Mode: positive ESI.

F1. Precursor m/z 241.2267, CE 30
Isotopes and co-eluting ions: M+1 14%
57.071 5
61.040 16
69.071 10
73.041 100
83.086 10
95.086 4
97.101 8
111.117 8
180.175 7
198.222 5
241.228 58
Likely formula C14H28N2O ([M+H]+, ion C14H29N2O+). Confidence 0.88. It comes off at 780 s.
Candidates for C14H28N2O [M+H]+, with the chance of each: 4-undecylimidazolidin-2-one, CCCCCCCCCCCC1CNC(=O)N1 0.08; 5,5-dipentyl-1,3-diazinan-2-one, CCCCCC1(CCCCC)CNC(=O)NC1 0.07; 4,5,6-tri(propan-2-yl)-1,3-diazepan-2-one, CC(C)C1CNC(=O)NC(C(C)C)C1C(C)C 0.04; CCCCCC1(CCCCC)CCNC(=O)N1 (in silico) 0.03; not listed 0.78
Assigned peaks: 57.071 C4H9+; 69.071 C5H9+; 73.041 C2H5N2O+; 83.086 C6H11+; 97.101 C7H13+; 111.117 C8H15+; 180.175 C12H22N+ (loss of C2H7NO); 198.222 C13H28N+ (loss of HNCO); 241.228 C14H29N2O+ precursor

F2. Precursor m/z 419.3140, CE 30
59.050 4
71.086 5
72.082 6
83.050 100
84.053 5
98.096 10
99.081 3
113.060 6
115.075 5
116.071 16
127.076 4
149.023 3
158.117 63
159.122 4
The ion is C26H43O4+. A better scan would help confirm this. Confidence 0.93. It comes off at 780 s.
Candidates for C26H42O4 [M+H]+, with the chance of each: Diisononyl phthalate, CC(C)CCCCCCOC(=O)c1ccccc1C(=O)OCCCCCCC(C)C 0.07; Octyl decyl phthalate, CCCCCCCCCCOC(=O)c1ccccc1C(=O)OCCCCCCCC 0.03; Maxacalcitol, C=C1C(=CC=C2CCCC3(C)C2CCC3C(C)OCCC(C)(C)O)CC(O)CC1O 0.03; not listed 0.87
Assigned peaks: 71.086 C5H11+; 83.050 C5H7O+; 113.060 C6H9O2+; 115.075 C6H11O2+; 127.076 C7H11O2+

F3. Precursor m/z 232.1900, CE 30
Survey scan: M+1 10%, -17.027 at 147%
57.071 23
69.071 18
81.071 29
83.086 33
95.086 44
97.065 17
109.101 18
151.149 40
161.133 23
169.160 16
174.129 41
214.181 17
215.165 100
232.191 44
Likely formula C12H22O3 ([M+NH4]+, ion C12H26NO3+). Confidence 0.83. It comes off at 780 s.
Assigned peaks: 57.071 C4H9+; 69.071 C5H9+; 81.071 C6H9+; 83.086 C6H11+; 95.086 C7H11+; 97.065 C6H9O+; 109.101 C8H13+; 151.149 C11H19+ (loss of CH7NO3); 161.133 C12H17+ (loss of H9NO3); 169.160 C11H21O+ (loss of CH5NO2); 214.181 C12H24NO2+ (loss of H2O); 215.165 C12H23O3+ (loss of NH3); 232.191 C12H26NO3+ precursor

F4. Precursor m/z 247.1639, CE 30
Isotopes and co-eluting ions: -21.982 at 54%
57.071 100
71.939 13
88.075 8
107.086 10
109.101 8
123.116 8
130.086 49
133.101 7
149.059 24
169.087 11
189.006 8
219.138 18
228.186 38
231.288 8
Tentative composition C11H23N2O4+. A better scan would help confirm this. Confidence 0.71. It comes off at 781 s.
Assigned peaks: 57.071 C4H9+; 88.075 C4H10NO+; 107.086 C8H11+; 109.101 C8H13+; 123.116 C9H15+; 130.086 C6H12NO2+; 133.101 C10H13+; 169.087 C9H13O3+ (loss of C2H10N2O)

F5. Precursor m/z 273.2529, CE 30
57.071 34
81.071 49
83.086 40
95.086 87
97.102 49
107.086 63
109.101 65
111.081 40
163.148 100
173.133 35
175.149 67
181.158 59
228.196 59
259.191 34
Neutral losses: C2H7N to 228.196. By mass alone: 97.102 C7H13+, 83.086 C6H11+. Formula candidates: C15H33N2O2+ 0.33. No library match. It comes off at 781 s.

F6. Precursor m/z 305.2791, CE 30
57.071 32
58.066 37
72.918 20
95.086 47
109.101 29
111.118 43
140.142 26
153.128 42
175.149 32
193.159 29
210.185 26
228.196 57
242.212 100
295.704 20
By mass alone: 95.086 C7H11+. Formula candidates: C16H37N2O3+ 0.34. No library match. It comes off at 783 s.

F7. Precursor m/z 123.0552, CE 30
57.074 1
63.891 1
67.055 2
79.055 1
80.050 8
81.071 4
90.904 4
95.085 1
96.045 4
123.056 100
Likely Nicotinamide, NC(=O)c1cccnc1 (C6H6N2O, [M+H]+). Class: Pyridines and derivatives. Confidence 0.88. It comes off at 783 s.
Candidates for C6H6N2O [M+H]+, with the chance of each: Nicotinamide, NC(=O)c1cccnc1 0.88; Isonicotinamide, NC(=O)c1ccncc1 0.06; not listed 0.06
Assigned peaks: 67.055 C5H7+ (loss of CN2O); 80.050 C5H6N+ (loss of HNCO); 96.045 C5H6NO+ (loss of HCN); 123.056 C6H7N2O+ precursor

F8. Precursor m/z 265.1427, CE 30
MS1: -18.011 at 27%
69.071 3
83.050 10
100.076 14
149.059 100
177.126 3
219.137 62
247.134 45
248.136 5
The ion is C15H21O4+. A better scan would help confirm this. It comes off at 783 s.

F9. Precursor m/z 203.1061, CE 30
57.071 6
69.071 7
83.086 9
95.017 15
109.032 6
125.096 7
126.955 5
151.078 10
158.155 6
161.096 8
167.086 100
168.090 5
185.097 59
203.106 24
Likely formula C13H14O2 ([M+H]+, ion C13H15O2+). Confidence 0.75. It comes off at 783 s.
Assigned peaks: 57.071 C4H9+; 69.071 C5H9+; 83.086 C6H11+; 161.096 C11H13O+ (loss of C2H2O); 167.086 C13H11+ (loss of 2 H2O); 185.097 C13H13O+ (loss of H2O); 203.106 C13H15O2+ precursor

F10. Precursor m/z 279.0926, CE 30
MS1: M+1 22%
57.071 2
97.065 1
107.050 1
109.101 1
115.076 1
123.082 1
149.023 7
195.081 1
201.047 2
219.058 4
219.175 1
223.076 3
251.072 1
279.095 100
Tentative composition C18H16OP+. A better scan would help confirm this. It comes off at 784 s.

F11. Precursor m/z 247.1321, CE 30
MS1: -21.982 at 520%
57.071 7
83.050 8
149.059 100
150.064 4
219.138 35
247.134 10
The ion is C15H19O3+. It comes off at 785 s.

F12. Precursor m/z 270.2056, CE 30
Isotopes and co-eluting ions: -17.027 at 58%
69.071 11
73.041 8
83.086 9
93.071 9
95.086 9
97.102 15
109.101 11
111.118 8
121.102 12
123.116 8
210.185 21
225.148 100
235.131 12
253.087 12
Tentative composition C15H28NO3+. Another ion of the same compound would help confirm this. It comes off at 785 s.

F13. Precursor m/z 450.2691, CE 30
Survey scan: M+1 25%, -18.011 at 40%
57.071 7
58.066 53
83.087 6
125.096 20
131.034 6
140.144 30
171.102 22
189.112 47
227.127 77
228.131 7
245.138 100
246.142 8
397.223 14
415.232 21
The ion is C21H40NO9+. It comes off at 785 s.

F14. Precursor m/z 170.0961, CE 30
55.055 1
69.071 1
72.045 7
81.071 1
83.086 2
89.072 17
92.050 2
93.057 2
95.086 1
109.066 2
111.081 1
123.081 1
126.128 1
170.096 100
The ion is C12H12N+. May be an in-source fragment. It comes off at 786 s.

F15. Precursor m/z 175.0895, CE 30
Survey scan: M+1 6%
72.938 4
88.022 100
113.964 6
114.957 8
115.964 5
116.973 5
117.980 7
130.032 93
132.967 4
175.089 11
Likely formula C7H14N2OS ([M+H]+, ion C7H15N2OS+). Confidence 0.89. It comes off at 787 s.
Candidates for C7H14N2OS [M+H]+, with the chance of each: N,N-dimethylmorpholine-4-carbothioamide, CN(C)C(=S)N1CCOCC1 0.37; not listed 0.63
Assigned peaks: 88.022 C3H6NS+ (loss of C4H9NO); 130.032 C5H8NOS+ (loss of C2H7N); 175.089 C7H15N2OS+ precursor

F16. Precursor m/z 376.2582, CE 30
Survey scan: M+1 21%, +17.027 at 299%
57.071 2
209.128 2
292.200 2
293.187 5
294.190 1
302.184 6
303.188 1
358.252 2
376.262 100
The ion is C21H34N3O3+. It comes off at 788 s.

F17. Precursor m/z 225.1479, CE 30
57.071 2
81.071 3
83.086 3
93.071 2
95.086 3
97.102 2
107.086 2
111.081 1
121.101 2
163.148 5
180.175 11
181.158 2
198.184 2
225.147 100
Neutral losses: CO2 to 181.158. By mass alone: 163.148 C12H19+, 111.081 C7H11O+, 107.086 C8H11+, 97.102 C7H13+, 95.086 C7H11+, 93.071 C7H9+, 83.086 C6H11+, 81.071 C6H9+. No confident formula. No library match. It comes off at 788 s.

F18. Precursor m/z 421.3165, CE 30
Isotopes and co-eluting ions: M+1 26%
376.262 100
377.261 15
Tentative composition C23H41N4O3+. It comes off at 788 s.

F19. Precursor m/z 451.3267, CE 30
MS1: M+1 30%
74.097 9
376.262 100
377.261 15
By mass alone: 74.097 C4H12N+. Formula candidates: C24H43N4O4+ 0.63. Top candidate: [M+H]+ of C24H42N4O4. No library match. It comes off at 788 s.

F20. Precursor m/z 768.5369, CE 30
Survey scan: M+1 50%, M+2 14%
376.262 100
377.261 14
Likely CC(C)(C)C(=O)Nc1cc(NC(=O)C(C)(C)C)cc(NC(=O)C(C)(C)C)c1 (C21H33N3O3, [2M+NH4]+). Another ion of the same compound would help confirm this. Confidence 0.72. It comes off at 789 s.
Assigned peaks: 376.262 C23H36O4+•; 377.261 C25H33N2O+

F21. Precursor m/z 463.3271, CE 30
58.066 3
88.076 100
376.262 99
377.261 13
By mass alone: 88.076 C4H10NO+. Formula candidates: C25H43N4O4+ 0.19. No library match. It comes off at 789 s.

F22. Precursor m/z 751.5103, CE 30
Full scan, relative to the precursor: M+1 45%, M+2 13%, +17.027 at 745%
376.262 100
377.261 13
Likely CC(C)(C)C(=O)Nc1cc(NC(=O)C(C)(C)C)cc(NC(=O)C(C)(C)C)c1 (C21H33N3O3, [2M+H]+). Another ion of the same compound would help confirm this. Confidence 0.72. It comes off at 790 s.
Assigned peaks: 376.262 C23H36O4+•; 377.261 C25H33N2O+

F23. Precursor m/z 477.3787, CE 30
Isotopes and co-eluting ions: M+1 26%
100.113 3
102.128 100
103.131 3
By mass alone: 102.128 C6H16N+. Formula candidates: C27H49N4O3+ 0.53. Top candidate: [M+H]+ of C27H48N4O3. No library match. It comes off at 790 s.

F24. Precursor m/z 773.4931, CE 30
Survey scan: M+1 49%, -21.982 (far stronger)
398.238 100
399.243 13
Tentative composition C42H66N6NaO6+. Another ion of the same compound would help confirm this. Confidence 0.65. It comes off at 791 s.
Assigned peaks: 398.238 C16H33N5NaO5+

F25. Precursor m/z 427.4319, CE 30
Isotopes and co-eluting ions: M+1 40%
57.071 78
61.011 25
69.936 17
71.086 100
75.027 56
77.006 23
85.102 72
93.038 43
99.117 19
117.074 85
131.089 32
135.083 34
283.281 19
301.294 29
By mass alone: 99.117 C7H15+, 85.102 C6H13+, 71.086 C5H11+. No confident formula. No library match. It comes off at 792 s.

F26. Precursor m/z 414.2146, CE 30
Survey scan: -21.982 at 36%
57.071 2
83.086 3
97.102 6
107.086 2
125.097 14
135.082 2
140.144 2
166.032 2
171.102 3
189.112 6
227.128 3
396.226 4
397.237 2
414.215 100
Likely CC(C)(C)C(=O)Nc1cc(NC(=O)C(C)(C)C)cc(NC(=O)C(C)(C)C)c1 (C21H33N3O3, [M+K]+). Another ion of the same compound would help confirm this. Confidence 0.71. It comes off at 792 s.
Assigned peaks: 83.086 C6H11+; 97.102 C7H13+; 107.086 C8H11+; 125.097 C8H13O+; 135.082 C9H11O+; 140.144 C9H18N+; 171.102 C9H15O3+; 227.128 C10H17N3O3+•; 414.215 C21H33KN3O3+ precursor

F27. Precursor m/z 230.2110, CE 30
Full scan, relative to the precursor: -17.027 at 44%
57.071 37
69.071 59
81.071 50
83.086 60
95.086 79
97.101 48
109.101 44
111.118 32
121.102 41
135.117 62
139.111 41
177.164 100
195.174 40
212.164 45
Likely formula C13H27NO2 ([M+H]+, ion C13H28NO2+). Confidence 0.78. It comes off at 792 s.
Candidates for C13H27NO2 [M+H]+, with the chance of each: NC(=O)CCCCCCCCCCCCO (in silico) 0.07; 13-amino-tridecanoic acid, NCCCCCCCCCCCCC(=O)O 0.05; 12-aminotridecanoic acid, CC(N)CCCCCCCCCCC(=O)O 0.05; not listed 0.83
Assigned peaks: 57.071 C4H9+; 69.071 C5H9+; 81.071 C6H9+; 83.086 C6H11+; 95.086 C7H11+; 97.101 C7H13+; 109.101 C8H13+; 111.118 C8H15+; 121.102 C9H13+; 135.117 C10H15+ (loss of C3H13NO2); 177.164 C13H21+ (loss of 2 H2O + NH3)

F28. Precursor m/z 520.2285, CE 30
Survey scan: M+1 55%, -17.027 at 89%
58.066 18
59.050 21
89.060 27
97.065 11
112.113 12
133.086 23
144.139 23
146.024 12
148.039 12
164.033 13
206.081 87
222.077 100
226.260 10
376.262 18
By mass alone: 144.139 C8H18NO+, 133.086 C6H13O3+, 112.113 C7H14N+, 97.065 C6H9O+, 89.060 C4H9O2+. Often a marker: 133.086 (polyethylene glycol unit), 89.060 (polyethylene glycol unit); isomers are possible. No confident formula. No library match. It comes off at 792 s.

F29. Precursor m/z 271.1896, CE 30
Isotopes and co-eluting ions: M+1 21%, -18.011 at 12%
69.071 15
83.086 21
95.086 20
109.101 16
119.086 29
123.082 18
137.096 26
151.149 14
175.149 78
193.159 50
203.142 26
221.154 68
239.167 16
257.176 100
Tentatively the lipid FA 14:2;O2 methyl ester (C15H26O4, [M+H]+). Confidence 0.54. It comes off at 793 s.
Assigned peaks: 69.071 C5H9+; 83.086 C6H11+; 95.086 C7H11+; 109.101 C8H13+; 119.086 C9H11+; 123.082 C8H11O+; 137.096 C9H13O+; 151.149 C11H19+; 175.149 C13H19+ (loss of C2H8O4); 193.159 C13H21O+ (loss of C2H6O3); 221.154 C14H21O2+ (loss of CH6O2); 257.176 C14H25O4+ (loss of CH2)

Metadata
Source: Homo sapiens
Acquired on: Agilent 6545 QTOF
Preparation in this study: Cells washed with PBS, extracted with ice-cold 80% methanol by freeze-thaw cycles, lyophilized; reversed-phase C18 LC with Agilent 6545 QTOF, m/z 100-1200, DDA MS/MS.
Sample metadata: extract: 80% methanol; strain: MDA-MB-231; genotype: KDM2B knockdown (shKDM2B); material: breast cancer cells; chromatography: Reversed phase; Agilent InfityLab Poroshell 120 SB-C18 (100 x 2.1mm, 2.7um)
Dataset: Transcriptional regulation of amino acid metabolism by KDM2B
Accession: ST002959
